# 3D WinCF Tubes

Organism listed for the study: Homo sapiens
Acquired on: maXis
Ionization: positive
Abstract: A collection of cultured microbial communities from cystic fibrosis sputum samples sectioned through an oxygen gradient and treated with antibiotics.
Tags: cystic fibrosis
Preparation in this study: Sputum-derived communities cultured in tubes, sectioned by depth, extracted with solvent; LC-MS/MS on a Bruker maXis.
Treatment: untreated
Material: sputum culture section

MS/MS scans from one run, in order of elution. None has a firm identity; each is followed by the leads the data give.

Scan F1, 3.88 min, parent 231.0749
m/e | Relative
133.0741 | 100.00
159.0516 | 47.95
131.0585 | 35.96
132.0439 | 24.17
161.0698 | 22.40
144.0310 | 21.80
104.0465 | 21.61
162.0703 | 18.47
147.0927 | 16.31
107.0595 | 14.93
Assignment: No confident formula. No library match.

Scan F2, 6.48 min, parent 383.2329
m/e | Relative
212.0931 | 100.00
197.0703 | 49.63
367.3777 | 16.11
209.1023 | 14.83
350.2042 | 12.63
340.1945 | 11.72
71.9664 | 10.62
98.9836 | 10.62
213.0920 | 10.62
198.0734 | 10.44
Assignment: Ranked ion formulas (unconfirmed): C23H31N2O3+, score 0.16. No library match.

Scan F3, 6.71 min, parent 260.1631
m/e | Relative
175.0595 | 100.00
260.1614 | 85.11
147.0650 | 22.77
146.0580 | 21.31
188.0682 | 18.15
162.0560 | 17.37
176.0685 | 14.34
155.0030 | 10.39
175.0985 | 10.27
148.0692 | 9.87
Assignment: Tentative composition C16H22NO2+. Much of the strong signal is not assigned to this ion.
